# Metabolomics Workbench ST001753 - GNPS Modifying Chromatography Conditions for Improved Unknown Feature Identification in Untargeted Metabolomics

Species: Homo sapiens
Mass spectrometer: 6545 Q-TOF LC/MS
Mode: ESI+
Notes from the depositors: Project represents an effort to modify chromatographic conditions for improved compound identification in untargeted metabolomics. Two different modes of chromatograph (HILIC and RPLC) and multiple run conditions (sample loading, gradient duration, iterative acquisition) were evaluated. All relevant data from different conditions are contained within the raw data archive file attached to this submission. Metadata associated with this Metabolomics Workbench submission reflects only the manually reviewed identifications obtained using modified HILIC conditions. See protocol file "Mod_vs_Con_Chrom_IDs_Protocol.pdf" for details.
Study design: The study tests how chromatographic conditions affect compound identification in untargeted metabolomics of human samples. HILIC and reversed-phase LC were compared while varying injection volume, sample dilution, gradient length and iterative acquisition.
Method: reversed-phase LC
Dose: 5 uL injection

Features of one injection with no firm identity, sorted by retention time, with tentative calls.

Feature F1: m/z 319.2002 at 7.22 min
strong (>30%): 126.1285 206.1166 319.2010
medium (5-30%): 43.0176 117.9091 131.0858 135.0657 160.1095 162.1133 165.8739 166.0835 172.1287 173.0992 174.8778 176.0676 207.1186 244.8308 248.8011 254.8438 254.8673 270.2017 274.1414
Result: Fragments with one fitting formula: 131.0858 C10H11+, 43.0176 C2H3O+.

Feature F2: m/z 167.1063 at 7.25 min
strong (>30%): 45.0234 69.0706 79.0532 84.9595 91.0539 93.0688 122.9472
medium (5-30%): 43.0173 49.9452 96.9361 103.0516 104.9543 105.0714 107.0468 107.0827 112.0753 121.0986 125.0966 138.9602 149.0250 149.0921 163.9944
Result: Composition C10H15O2+; not identified further. Some main peaks are unassigned, so the spectrum may be mixed.

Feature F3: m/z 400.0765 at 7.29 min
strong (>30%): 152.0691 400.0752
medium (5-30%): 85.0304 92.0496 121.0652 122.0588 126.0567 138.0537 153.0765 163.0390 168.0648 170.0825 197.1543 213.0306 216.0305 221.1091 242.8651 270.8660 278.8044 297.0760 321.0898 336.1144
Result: C16H16F2N3O5S+; most likely C16H15F2N3O5S as [M+H]+. No structure assigned.

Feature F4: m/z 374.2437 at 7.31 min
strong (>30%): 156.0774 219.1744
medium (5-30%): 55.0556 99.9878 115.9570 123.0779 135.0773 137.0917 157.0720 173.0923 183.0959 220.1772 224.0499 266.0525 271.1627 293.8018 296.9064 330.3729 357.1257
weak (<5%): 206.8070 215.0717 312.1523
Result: Best ion formula, uncertain: C21H32N3O3+.
Fragment ions: 123.0779: C6H9N3+• | 137.0917: C4H13N2O3+ | 173.0923: C7H13N2O3+ | 219.1744: C15H23O+ (C6H9N3O2 lost)

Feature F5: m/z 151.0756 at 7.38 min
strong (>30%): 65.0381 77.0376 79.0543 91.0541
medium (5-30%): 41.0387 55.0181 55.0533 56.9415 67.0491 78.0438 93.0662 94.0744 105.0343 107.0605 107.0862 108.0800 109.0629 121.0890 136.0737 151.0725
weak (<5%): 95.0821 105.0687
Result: C9H11O2+; most likely C9H10O2 as [M+H]+. No structure assigned.
Fragment ions: 41.0387: C3H5+ (C6H6O2 lost) | 55.0181: C3H3O+ (C6H8O lost) | 55.0533: C4H7+ (C5H4O2 lost) | 65.0381: C5H5+ (C4H6O2 lost) | 77.0376: C6H5+ (C3H6O2 lost) | 79.0543: C6H7+ (C3H4O2 lost) | 91.0541: C7H7+ (C2H4O2 lost) | 105.0687: C8H9+ (CH2O2 lost) | 107.0862: C8H11+ (CO2 lost)
Chance of each structure for C9H10O2 [M+H]+: 7% Phenethyl formate, O=COCCc1ccccc1 | 4% 2'-methoxyacetophenone, COc1ccccc1C(C)=O | 3% 3,4-Dimethylbenzoic acid, Cc1ccc(C(=O)O)cc1C | 86% other

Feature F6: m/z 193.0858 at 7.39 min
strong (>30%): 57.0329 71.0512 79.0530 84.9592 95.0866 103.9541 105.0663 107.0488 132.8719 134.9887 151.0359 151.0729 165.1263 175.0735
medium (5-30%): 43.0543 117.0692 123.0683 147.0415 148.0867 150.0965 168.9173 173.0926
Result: C11H13O3+; most likely C11H12O3 as [M+H]+. No structure assigned. Some main peaks are unassigned, so the spectrum may be mixed.

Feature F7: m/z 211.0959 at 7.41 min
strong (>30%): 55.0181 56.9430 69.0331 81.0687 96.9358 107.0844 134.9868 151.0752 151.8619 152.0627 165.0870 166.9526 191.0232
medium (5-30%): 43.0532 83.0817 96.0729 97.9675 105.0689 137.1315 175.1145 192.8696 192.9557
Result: Neutral losses: C2H4O2 to 151.0752. Fragments with one fitting formula: 105.0689 C8H9+, 55.0181 C3H3O+.

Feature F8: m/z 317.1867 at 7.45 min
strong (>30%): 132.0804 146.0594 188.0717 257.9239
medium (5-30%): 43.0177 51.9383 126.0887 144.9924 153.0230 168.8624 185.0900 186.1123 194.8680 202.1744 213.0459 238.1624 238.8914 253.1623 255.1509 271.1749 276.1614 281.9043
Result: Fragments with one fitting formula: 132.0804 C9H10N+, 43.0177 C2H3O+.

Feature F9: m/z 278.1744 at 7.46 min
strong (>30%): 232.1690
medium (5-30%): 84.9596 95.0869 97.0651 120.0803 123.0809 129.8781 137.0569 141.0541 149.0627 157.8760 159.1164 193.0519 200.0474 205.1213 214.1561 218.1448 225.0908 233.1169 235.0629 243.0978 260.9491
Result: C16H24NO3+; most likely C16H23NO3 as [M+H]+. No structure assigned.
Fragment ions: 97.0651: C6H9O+ (C10H15NO2 lost) | 120.0803: C8H10N+ (C8H14O3 lost) | 123.0809: C8H11O+ (C8H13NO2 lost) | 141.0541: C7H9O3+ (C9H15N lost) | 159.1164: C12H15+ (C4H9NO3 lost) | 205.1213: C13H17O2+ (C3H7NO lost) | 232.1690: C15H22NO+ (CH2O2 lost) | 233.1169: C14H17O3+ (C2H7N lost)

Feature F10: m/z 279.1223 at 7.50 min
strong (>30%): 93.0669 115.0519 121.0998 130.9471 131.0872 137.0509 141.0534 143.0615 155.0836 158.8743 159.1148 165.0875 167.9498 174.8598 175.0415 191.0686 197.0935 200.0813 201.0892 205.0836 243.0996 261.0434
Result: Best ion formula, uncertain: C15H19O5+. Some main peaks are unassigned, so the spectrum may be mixed.

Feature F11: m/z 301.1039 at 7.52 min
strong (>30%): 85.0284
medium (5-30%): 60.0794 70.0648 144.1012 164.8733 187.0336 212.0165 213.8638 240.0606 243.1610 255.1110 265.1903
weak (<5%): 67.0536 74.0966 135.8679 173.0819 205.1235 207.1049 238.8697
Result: Best ion formula, uncertain: C15H18NaO5+. Another ion of the same compound would help confirm this.
Fragment ions: 67.0536: C5H7+ | 85.0284: C4H5O2+

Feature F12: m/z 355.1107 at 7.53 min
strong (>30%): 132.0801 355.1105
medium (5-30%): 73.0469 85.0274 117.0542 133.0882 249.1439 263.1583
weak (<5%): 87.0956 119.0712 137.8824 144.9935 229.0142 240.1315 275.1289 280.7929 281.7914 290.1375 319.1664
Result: Best ion formula, uncertain: C19H19N2O3S+.
Fragment ions: 85.0274: C4H5O2+ | 117.0542: C5H9O3+ | 132.0801: C9H10N+ | 355.1105: C19H19N2O3S+ (precursor)
Chance of each structure: 30% Hydroxypioglitazone, CC(O)c1ccc(CCOc2ccc(CC3SC(=O)NC3=O)cc2)nc1 as [M+H-H2O]+ | 5% CCc1ccc(C=COc2ccc(CC3SC(=O)NC3=O)cc2)nc1 as [M+H]+ (in silico) | 65% other

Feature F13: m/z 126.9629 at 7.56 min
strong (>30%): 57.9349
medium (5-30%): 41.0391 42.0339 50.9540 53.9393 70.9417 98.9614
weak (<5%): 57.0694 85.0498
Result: Reads as inorganic or metal-containing ion.

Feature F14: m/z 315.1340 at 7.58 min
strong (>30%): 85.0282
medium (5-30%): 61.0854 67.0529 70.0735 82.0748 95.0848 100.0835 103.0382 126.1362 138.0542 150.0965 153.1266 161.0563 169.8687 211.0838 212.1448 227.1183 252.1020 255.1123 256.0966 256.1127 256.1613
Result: Best ion formula, uncertain: C17H19N2O4+.
Fragment ions: 85.0282: C4H5O2+ | 95.0848: C7H11+ | 103.0382: C4H7O3+ | 138.0542: C7H8NO2+ (C10H11NO2 lost) | 161.0563: C5H9N2O4+ (C12H10 lost) | 227.1183: C14H15N2O+ (C3H4O3 lost) | 252.1020: C16H14NO2+ (CH5NO2 lost) | 255.1123: C15H15N2O2+ (C2H4O2 lost) | 256.0966: C15H14NO3+ (C2H5NO lost)

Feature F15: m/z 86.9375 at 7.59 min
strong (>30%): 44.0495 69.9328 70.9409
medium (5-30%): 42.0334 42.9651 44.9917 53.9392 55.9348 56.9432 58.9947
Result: Unknown.

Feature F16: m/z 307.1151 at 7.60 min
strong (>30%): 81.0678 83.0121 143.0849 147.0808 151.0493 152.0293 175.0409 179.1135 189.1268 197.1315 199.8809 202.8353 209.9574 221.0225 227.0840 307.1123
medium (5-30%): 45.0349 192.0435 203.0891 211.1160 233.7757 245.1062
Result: Fragments with one fitting formula: 143.0849 C11H11+, 83.0121 C4H3O2+.

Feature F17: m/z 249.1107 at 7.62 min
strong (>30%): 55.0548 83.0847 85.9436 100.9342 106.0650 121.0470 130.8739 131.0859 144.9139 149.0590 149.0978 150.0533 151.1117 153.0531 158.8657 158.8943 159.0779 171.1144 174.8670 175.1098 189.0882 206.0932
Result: Neutral losses: C2H4O2 to 189.0882, C2H2O3 to 175.1098. Fragments with one fitting formula: 151.1117 C10H15O+, 131.0859 C10H11+, 106.0650 C7H8N+, 83.0847 C6H11+, 55.0548 C4H7+.

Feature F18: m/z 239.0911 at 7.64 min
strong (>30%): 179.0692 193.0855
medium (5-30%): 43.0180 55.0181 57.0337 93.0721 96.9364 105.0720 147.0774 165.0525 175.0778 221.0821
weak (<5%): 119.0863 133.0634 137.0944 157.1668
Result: Composition C12H15O5+; not identified further. A better scan would help confirm this.
Fragment ions: 43.0180: C2H3O+ (C10H12O4 lost) | 55.0181: C3H3O+ (C9H12O4 lost) | 57.0337: C3H5O+ (C9H10O4 lost) | 179.0692: C10H11O3+ (C2H4O2 lost) | 193.0855: C11H13O3+ (CH2O2 lost)

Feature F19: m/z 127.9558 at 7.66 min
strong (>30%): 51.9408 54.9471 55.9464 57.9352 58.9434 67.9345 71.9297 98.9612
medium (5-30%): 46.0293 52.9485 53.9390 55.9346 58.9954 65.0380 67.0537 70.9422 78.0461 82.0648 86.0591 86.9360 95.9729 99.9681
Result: Reads as inorganic or metal-containing ion.

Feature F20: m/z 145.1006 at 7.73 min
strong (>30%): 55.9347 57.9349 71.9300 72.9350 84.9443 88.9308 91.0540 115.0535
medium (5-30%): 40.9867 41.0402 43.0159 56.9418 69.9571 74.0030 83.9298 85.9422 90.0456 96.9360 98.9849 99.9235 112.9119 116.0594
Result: Composition C11H13+; not identified further. May be an in-source fragment. Some main peaks are unassigned, so the spectrum may be mixed.

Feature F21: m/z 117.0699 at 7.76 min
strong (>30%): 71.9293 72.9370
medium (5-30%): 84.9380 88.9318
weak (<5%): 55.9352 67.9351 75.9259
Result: Best ion formula, uncertain: C9H9+. May be an in-source fragment. Some main peaks are unassigned, so the spectrum may be mixed.

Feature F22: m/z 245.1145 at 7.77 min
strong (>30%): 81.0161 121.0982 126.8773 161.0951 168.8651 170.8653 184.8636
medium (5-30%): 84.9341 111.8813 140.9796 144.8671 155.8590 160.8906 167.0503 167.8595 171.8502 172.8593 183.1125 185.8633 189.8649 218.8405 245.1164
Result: Composition C13H18NaO3+; not identified further. Another ion of the same compound would help confirm this. Some main peaks are unassigned, so the spectrum may be mixed.
